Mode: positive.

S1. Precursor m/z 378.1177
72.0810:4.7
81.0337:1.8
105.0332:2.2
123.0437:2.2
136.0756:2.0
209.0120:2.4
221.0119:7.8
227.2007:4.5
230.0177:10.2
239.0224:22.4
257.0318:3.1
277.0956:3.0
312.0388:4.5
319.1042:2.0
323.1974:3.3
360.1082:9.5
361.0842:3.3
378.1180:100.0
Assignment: Precursor loses H2O to 360.1082. Low-mass fragments fit 136.0756 C8H10NO+, 81.0337 C5H5O+, 72.0810 C4H10N+. RT = 85 s

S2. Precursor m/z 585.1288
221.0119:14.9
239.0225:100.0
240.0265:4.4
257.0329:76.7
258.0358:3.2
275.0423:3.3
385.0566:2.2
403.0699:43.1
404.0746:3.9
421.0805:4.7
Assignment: Tentative formulas, best first: C25H29O14S+ (score 0.31, explains 100%). RT = 85 s

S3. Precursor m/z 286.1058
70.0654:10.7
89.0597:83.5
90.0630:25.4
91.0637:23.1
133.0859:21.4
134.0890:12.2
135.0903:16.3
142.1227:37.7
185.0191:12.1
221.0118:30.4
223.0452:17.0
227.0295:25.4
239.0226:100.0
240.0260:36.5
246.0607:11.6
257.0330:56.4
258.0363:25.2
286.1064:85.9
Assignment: Low-mass fragments fit 142.1227 C8H16NO+, 89.0597 C4H9O2+, 70.0654 C4H8N+. Commonly read as 89.0597 (polyethylene glycol unit), though other structures fit. RT = 86 s

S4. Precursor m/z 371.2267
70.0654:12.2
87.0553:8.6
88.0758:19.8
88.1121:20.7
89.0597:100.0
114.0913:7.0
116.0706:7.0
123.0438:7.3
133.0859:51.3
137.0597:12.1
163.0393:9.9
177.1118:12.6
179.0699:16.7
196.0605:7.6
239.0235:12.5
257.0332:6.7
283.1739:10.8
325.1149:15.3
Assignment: Low-mass fragments fit 116.0706 C5H10NO2+, 114.0913 C6H12NO+, 89.0597 C4H9O2+, 88.1121 C5H14N+, 88.0758 C4H10NO+, 87.0553 C3H7N2O+, 70.0654 C4H8N+. Commonly read as 89.0597 (polyethylene glycol unit), though other structures fit. RT = 87 s

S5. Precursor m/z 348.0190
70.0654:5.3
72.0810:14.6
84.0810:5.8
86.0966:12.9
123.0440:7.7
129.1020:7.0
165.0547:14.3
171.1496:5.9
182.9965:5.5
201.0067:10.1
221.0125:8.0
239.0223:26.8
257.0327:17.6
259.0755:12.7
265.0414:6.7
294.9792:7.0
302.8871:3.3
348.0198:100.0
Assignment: Tentative composition C11H11N5NaO3S2+. This ion alone may not settle the call. RT = 87 s

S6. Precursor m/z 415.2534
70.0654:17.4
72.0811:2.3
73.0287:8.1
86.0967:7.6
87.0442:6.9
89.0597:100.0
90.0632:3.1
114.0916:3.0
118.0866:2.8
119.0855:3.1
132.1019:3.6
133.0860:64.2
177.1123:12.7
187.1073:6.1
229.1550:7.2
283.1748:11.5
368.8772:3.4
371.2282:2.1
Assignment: Low-mass fragments fit 89.0597 C4H9O2+, 87.0442 C4H7O2+, 86.0967 C5H12N+, 73.0287 C3H5O2+, 70.0654 C4H8N+. Commonly read as 89.0597 (polyethylene glycol unit), 70.0654 (proline immonium), though other structures fit. Tentative formulas, best first: C19H35N4O6+ (score 0.35, explains 94%). RT = 89 s

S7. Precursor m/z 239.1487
56.9652:4.0
84.9597:13.1
86.0965:5.1
89.0597:100.0 <C4H9O2+>
107.0702:3.5
111.0916:10.0
123.0441:4.4 <C7H7O2+>
129.0202:4.7
133.0859:38.3
138.0252:3.8
177.1122:4.1 <C8H17O4+ (C2H6O2 lost)>
199.0271:4.1
216.9504:5.8
217.0385:11.9
221.0127:7.4
234.9611:6.8
235.0491:3.7
239.1518:6.5
Assignment: [M+H]+ of C10H22O6, probably pentaethylene glycol, OCCOCCOCCOCCOCCO. Class: Organooxygen compounds. Estimated probability 0.82. RT = 91 s.
Chance of each structure for C10H22O6 [M+H]+: pentaethylene glycol, OCCOCCOCCOCCOCCO: 0.82; not listed: 0.18

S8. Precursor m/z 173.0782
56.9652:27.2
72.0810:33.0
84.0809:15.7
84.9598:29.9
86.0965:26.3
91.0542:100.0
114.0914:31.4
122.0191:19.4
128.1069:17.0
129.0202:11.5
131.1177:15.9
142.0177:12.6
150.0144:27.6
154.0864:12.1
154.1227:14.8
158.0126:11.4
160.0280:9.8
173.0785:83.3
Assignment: No confident match or formula. RT = 92 s

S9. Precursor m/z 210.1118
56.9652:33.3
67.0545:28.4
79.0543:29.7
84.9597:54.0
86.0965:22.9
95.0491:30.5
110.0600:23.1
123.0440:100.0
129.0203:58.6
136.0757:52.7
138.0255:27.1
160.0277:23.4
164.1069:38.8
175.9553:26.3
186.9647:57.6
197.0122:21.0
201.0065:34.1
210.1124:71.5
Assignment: Ion formula C11H16NO3+; adduct and structure open. RT = 93 s

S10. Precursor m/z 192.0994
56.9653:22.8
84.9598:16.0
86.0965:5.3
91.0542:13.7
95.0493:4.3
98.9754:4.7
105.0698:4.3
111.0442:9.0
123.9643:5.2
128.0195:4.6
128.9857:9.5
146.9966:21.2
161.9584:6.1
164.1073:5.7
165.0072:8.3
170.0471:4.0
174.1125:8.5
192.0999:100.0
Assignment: Ion formula C9H15NNaO2+; adduct and structure open. This ion alone may not settle the call. RT = 94 s

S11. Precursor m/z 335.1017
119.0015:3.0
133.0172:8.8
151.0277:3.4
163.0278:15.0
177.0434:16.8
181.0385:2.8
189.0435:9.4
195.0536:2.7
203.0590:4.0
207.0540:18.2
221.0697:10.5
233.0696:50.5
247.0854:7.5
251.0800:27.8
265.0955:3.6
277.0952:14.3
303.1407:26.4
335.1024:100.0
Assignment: Likely metal adduct ion. Estimated probability 0.61. RT = 94 s

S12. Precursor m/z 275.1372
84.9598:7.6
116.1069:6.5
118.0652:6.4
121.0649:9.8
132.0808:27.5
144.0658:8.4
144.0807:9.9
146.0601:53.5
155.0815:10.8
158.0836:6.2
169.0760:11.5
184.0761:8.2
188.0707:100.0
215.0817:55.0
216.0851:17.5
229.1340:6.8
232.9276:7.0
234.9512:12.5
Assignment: Probably not a sample metabolite as such: calcium adduct ion, CaC9H26NO4Na+. Estimated probability 0.53. RT = 94 s

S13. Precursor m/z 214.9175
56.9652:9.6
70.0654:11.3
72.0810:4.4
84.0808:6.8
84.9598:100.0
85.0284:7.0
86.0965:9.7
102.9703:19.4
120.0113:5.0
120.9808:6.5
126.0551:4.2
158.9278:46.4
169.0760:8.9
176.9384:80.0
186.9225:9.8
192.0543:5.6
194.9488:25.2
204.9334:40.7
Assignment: Likely inorganic or metal-containing ion. Estimated probability 0.80. RT = 95 s

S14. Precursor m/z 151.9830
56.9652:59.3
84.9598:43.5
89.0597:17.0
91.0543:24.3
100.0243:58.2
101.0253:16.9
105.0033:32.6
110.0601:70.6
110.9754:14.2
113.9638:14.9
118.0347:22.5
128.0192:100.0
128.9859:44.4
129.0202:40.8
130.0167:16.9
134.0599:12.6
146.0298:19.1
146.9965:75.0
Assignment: Not annotated. RT = 95 s

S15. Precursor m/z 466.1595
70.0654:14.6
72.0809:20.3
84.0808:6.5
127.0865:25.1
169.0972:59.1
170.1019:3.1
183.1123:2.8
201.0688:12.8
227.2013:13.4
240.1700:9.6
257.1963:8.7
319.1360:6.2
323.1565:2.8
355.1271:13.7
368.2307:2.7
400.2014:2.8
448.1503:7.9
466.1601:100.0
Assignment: Precursor loses H2O to 448.1503. Low-mass fragments fit 169.0972 C8H13N2O2+, 127.0865 C6H11N2O+, 84.0808 C5H10N+, 72.0809 C4H10N+, 70.0654 C4H8N+. Commonly read as 70.0654 (proline immonium), though other structures fit. Tentative formulas, best first: C16H28N5O9S+ (score 0.08, explains 91%). RT = 95 s

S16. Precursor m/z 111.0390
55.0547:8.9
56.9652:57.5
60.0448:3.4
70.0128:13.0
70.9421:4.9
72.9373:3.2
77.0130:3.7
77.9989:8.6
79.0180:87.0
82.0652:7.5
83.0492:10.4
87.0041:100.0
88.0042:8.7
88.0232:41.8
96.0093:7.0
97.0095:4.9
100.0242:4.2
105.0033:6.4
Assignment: No annotation. RT = 96 s

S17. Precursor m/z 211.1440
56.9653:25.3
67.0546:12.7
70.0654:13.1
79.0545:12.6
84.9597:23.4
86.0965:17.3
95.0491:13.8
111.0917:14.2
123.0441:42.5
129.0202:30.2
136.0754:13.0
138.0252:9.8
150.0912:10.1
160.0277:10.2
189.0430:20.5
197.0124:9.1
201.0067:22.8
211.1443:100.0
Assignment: Ion formula C11H19N2O2+; adduct and structure open. RT = 96 s

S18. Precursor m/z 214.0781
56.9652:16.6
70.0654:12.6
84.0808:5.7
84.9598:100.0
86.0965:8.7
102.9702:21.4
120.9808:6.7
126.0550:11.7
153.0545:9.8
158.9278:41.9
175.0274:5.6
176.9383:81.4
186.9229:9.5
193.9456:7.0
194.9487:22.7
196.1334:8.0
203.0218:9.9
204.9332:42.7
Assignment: Unassigned. RT = 96 s

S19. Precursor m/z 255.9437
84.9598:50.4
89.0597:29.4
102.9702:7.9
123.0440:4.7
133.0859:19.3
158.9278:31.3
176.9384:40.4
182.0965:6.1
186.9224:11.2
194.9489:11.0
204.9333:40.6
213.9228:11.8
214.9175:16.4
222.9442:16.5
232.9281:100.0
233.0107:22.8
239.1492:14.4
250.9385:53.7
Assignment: Likely inorganic or metal-containing ion. Estimated probability 0.80. RT = 97 s

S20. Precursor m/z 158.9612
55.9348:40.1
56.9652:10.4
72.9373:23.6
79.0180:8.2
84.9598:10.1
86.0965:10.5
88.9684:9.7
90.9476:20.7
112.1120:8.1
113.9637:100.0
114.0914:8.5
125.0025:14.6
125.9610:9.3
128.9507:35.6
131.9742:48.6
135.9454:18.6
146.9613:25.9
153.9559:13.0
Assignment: Likely inorganic or metal-containing ion. Estimated probability 0.80. RT = 97 s

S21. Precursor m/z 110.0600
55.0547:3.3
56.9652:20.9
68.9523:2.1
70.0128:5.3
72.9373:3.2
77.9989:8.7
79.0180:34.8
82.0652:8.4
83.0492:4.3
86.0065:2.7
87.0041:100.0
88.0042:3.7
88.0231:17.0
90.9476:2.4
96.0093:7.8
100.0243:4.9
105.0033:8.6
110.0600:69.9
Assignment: Ion formula C6H8NO+; adduct and structure open. May be an in-source fragment. Some main peaks are unassigned, so the spectrum may be mixed. RT = 98 s

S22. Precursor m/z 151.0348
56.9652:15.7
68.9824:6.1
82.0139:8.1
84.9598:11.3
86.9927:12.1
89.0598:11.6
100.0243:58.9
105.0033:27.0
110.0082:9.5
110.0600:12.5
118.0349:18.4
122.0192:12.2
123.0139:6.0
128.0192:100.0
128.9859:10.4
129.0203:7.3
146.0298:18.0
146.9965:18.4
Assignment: Probably not a sample metabolite as such: magnesium adduct ion, MgC5H7N2O2+. This scan alone may not settle the call. Estimated probability 0.77. RT = 98 s

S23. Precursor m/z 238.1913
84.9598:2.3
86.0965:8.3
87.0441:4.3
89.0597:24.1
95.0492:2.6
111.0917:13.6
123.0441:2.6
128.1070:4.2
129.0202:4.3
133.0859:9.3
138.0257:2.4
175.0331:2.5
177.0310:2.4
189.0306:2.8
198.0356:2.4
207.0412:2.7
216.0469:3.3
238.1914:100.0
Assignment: Low-mass fragments fit 128.1070 C7H14NO+, 111.0917 C6H11N2+, 95.0492 C6H7O+, 86.0965 C5H12N+. Commonly read as 86.0965 (leucine or isoleucine immonium), though other structures fit. RT = 98 s

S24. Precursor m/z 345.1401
70.0654:14.5 <C4H8N+>
85.0286:12.2 <C4H5O2+>
86.0965:35.8 <C5H12N+>
87.0441:38.5 <C4H7O2+>
89.0598:100.0 <C4H9O2+>
116.0709:18.1 <C5H10NO2+>
129.1022:10.3 <C6H13N2O+>
133.0859:71.1
143.0313:13.5 <C4H8NaO4+>
173.0428:13.0 <C5H10NaO5+>
175.0964:15.2 <C8H15O4+>
177.1124:11.9 <C8H17O4+>
200.1393:23.4
225.0999:33.7 <C12H14N2NaO+>
232.9284:17.2
250.9388:11.2
327.2014:17.1
345.1443:34.2 <C16H22N2NaO5+ (precursor)>
Assignment: Tentative composition C16H22N2NaO5+. This ion alone may not settle the call. Estimated probability 0.51. RT = 99 s

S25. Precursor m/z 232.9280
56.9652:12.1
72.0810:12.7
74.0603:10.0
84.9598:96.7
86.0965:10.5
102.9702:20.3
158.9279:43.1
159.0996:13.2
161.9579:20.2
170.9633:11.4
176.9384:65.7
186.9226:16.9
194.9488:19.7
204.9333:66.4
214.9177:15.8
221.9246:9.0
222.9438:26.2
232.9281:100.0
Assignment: Likely inorganic or metal-containing ion. Estimated probability 0.80. RT = 99 s

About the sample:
Organism or sample type: Homo sapiens
MS platform: Q Exactive
Study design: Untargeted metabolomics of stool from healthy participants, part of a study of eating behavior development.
Extract: ethanol-water (9:1)
Material: stool
Method: C18 RP-UHPLC, Q Exactive, positive mode
Clinical group: healthy
Data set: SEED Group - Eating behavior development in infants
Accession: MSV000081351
